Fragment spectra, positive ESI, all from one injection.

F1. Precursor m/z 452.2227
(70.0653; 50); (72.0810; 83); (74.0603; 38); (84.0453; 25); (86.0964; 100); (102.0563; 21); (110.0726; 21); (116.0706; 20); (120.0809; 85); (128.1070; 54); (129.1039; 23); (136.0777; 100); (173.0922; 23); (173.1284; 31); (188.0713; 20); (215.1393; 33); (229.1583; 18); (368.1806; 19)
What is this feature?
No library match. No formula scored well. Fragments with one fitting formula: 120.0809 C8H10N+, 116.0706 C5H10NO2+, 86.0964 C5H12N+, 84.0453 C4H6NO+, 74.0603 C3H8NO+, 72.0810 C4H10N+, 70.0653 C4H8N+. Possible markers: 120.0809 (phenylalanine immonium), 86.0964 (leucine or isoleucine immonium), 84.0453 (glutamate or glutamine fragment). Observed at 1.1 min.

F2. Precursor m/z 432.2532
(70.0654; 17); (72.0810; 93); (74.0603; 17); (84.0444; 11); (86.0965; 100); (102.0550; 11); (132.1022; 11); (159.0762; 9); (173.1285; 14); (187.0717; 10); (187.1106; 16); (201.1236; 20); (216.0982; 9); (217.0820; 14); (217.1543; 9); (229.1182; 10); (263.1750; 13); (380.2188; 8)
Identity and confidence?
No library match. No formula scored well. Fragments with one fitting formula: 159.0762 C6H11N2O3+, 102.0550 C4H8NO2+, 86.0965 C5H12N+, 84.0444 C4H6NO+, 74.0603 C3H8NO+, 72.0810 C4H10N+, 70.0654 C4H8N+. Possible markers: 86.0965 (leucine or isoleucine immonium), 70.0654 (proline immonium). Observed at 1.2 min.

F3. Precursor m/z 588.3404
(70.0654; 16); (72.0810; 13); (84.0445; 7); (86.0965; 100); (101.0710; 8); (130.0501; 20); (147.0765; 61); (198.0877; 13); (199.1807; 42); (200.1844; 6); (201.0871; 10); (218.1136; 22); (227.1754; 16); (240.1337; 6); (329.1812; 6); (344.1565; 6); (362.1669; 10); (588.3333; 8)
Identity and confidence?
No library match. No formula scored well. Fragments with one fitting formula: 130.0501 C5H8NO3+, 101.0710 C4H9N2O+, 86.0965 C5H12N+, 84.0445 C4H6NO+, 72.0810 C4H10N+, 70.0654 C4H8N+. Possible markers: 86.0965 (leucine or isoleucine immonium), 70.0654 (proline immonium). Observed at 1.5 min.

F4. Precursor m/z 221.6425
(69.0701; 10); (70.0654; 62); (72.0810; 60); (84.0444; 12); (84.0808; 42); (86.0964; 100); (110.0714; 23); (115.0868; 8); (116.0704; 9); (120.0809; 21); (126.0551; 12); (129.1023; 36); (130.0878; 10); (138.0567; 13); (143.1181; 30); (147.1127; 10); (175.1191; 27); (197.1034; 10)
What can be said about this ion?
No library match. No formula scored well. Observed at 1.8 min.

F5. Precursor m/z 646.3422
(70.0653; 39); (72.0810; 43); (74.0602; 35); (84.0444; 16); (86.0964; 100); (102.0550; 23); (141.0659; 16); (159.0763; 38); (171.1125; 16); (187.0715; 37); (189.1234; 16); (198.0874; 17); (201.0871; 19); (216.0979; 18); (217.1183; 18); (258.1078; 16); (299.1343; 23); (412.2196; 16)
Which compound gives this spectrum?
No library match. No formula scored well. Fragments with one fitting formula: 159.0763 C6H11N2O3+, 102.0550 C4H8NO2+, 86.0964 C5H12N+, 84.0444 C4H6NO+, 74.0602 C3H8NO+, 72.0810 C4H10N+, 70.0653 C4H8N+. Possible markers: 86.0964 (leucine or isoleucine immonium), 84.0444 (glutamate or glutamine fragment), 70.0653 (proline immonium). Observed at 1.9 min.

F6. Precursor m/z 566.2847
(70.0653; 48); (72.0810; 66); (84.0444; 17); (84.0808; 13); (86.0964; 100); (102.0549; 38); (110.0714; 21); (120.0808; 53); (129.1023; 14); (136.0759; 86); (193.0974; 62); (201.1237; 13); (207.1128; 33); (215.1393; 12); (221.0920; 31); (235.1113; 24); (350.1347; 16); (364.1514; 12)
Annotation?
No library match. No formula scored well. Fragments with one fitting formula: 120.0808 C8H10N+, 102.0549 C4H8NO2+, 86.0964 C5H12N+, 84.0808 C5H10N+, 84.0444 C4H6NO+, 72.0810 C4H10N+, 70.0653 C4H8N+. Possible markers: 120.0808 (phenylalanine immonium), 86.0964 (leucine or isoleucine immonium), 84.0444 (glutamate or glutamine fragment). Observed at 2.2 min.

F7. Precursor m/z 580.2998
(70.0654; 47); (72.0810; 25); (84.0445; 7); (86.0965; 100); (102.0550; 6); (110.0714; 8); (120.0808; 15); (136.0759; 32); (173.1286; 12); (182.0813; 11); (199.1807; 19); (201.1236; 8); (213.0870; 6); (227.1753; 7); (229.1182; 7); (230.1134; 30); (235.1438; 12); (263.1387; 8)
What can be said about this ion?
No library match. No formula scored well. Fragments with one fitting formula: 120.0808 C8H10N+, 102.0550 C4H8NO2+, 86.0965 C5H12N+, 84.0445 C4H6NO+, 72.0810 C4H10N+, 70.0654 C4H8N+. Possible markers: 86.0965 (leucine or isoleucine immonium), 70.0654 (proline immonium). Observed at 2.3 min.

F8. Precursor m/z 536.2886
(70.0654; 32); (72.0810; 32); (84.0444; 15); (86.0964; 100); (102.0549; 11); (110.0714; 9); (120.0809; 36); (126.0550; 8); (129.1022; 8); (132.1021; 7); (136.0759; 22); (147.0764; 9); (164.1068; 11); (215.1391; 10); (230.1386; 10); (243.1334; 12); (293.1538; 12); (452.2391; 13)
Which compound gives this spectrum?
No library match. No formula scored well. Fragments with one fitting formula: 120.0809 C8H10N+, 102.0549 C4H8NO2+, 86.0964 C5H12N+, 84.0444 C4H6NO+, 72.0810 C4H10N+, 70.0654 C4H8N+. Possible markers: 120.0809 (phenylalanine immonium), 86.0964 (leucine or isoleucine immonium), 84.0444 (glutamate or glutamine fragment). Observed at 2.4 min.

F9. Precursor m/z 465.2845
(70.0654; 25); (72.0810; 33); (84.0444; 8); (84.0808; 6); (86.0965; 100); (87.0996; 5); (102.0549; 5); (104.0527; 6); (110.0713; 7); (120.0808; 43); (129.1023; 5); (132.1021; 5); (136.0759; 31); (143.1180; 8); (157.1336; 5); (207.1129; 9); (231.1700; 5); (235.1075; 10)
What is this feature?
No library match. No formula scored well. Fragments with one fitting formula: 120.0808 C8H10N+, 102.0549 C4H8NO2+, 86.0965 C5H12N+, 84.0808 C5H10N+, 84.0444 C4H6NO+, 72.0810 C4H10N+, 70.0654 C4H8N+. Possible markers: 120.0808 (phenylalanine immonium), 86.0965 (leucine or isoleucine immonium), 70.0654 (proline immonium). Observed at 2.5 min.

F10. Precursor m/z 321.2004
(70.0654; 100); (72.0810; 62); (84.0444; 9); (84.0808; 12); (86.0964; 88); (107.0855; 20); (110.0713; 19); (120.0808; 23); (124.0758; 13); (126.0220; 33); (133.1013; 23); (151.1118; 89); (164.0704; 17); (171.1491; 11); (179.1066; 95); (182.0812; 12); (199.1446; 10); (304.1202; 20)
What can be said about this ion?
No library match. Tentative formulas, best first: C14H29N2O6+ (88% of fragment height). Fragments with one fitting formula: 133.1013 C10H13+, 120.0808 C8H10N+, 107.0855 C8H11+, 86.0964 C5H12N+, 84.0808 C5H10N+, 84.0444 C4H6NO+, 72.0810 C4H10N+, 70.0654 C4H8N+. Possible markers: 120.0808 (phenylalanine immonium), 86.0964 (leucine or isoleucine immonium), 70.0654 (proline immonium). Observed at 2.5 min.

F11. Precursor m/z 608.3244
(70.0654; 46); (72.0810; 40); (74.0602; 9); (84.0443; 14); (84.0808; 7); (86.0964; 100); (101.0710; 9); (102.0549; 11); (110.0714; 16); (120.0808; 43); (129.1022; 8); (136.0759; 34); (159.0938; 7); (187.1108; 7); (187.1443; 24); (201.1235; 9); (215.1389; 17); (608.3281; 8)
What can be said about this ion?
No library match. No formula scored well. Fragments with one fitting formula: 120.0808 C8H10N+, 102.0549 C4H8NO2+, 101.0710 C4H9N2O+, 86.0964 C5H12N+, 84.0808 C5H10N+, 84.0443 C4H6NO+, 74.0602 C3H8NO+, 72.0810 C4H10N+, 70.0654 C4H8N+. Possible markers: 120.0808 (phenylalanine immonium), 86.0964 (leucine or isoleucine immonium), 70.0654 (proline immonium). Observed at 2.6 min.

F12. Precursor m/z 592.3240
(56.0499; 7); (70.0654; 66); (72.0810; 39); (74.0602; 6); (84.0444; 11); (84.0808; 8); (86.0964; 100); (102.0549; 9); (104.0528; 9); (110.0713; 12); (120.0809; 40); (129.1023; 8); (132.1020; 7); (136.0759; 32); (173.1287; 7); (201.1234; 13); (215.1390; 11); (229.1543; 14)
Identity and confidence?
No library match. No formula scored well. Fragments with one fitting formula: 120.0809 C8H10N+, 102.0549 C4H8NO2+, 86.0964 C5H12N+, 84.0808 C5H10N+, 84.0444 C4H6NO+, 74.0602 C3H8NO+, 72.0810 C4H10N+, 70.0654 C4H8N+, 56.0499 C3H6N+. Possible markers: 120.0809 (phenylalanine immonium), 86.0964 (leucine or isoleucine immonium), 70.0654 (proline immonium). Observed at 2.6 min.

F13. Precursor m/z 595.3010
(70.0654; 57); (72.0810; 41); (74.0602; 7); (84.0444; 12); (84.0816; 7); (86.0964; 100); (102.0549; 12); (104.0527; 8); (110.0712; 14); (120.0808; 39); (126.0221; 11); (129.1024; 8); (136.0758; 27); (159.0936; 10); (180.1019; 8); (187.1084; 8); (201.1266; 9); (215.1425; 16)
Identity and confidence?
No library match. No formula scored well. Fragments with one fitting formula: 120.0808 C8H10N+, 102.0549 C4H8NO2+, 86.0964 C5H12N+, 84.0816 C5H10N+, 84.0444 C4H6NO+, 74.0602 C3H8NO+, 72.0810 C4H10N+, 70.0654 C4H8N+. Possible markers: 120.0808 (phenylalanine immonium), 86.0964 (leucine or isoleucine immonium), 70.0654 (proline immonium). Observed at 2.8 min.

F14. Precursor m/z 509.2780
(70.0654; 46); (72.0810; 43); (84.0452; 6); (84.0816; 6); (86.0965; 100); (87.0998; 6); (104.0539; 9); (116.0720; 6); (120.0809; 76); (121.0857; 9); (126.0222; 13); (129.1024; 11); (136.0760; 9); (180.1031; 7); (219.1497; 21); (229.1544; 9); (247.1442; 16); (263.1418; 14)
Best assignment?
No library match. No formula scored well. Fragments with one fitting formula: 120.0809 C8H10N+, 86.0965 C5H12N+, 84.0816 C5H10N+, 84.0452 C4H6NO+, 72.0810 C4H10N+, 70.0654 C4H8N+. Possible markers: 120.0809 (phenylalanine immonium), 86.0965 (leucine or isoleucine immonium), 70.0654 (proline immonium). Observed at 3.0 min.

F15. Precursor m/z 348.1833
(93.0698; 19) (C7H9+); (95.0854; 21) (C7H11+); (107.0855; 23) (C8H11+); (121.1012; 22) (C9H13+); (126.0220; 41) (C2H8NO3S+); (147.0805; 43) (C10H11O+); (149.0961; 18) (C10H13O+); (149.1325; 19) (C11H17+); (167.1066; 48) (C10H15O2+); (195.1746; 80) (C13H23O+); (223.1691; 93) (C14H23O2+); (224.1725; 17); (267.1737; 37); (285.1840; 32); (303.1944; 26); (313.1789; 31); (331.1898; 100); (332.1925; 16)
Which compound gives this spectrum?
Tentative composition C16H30NO5S+. Observed at 3.2 min.

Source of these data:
Species: Mus musculus
Mass spectrometer: Q-Exactive
Preparation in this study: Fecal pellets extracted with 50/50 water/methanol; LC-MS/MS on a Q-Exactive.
Cage: 6
Time: collection 12
Setting: In chamber
Medium: high-fat diet
Extract: 50/50 water/methanol
Genotype: LDLR knockout
Material: feces
Treatment: intermittent hypoxia (IHH)
Latitude and longitude as deposited: 32.84 N, 117.26 W
Dose: 6 weeks
Project: Mouse Fecal Metabolites
Repository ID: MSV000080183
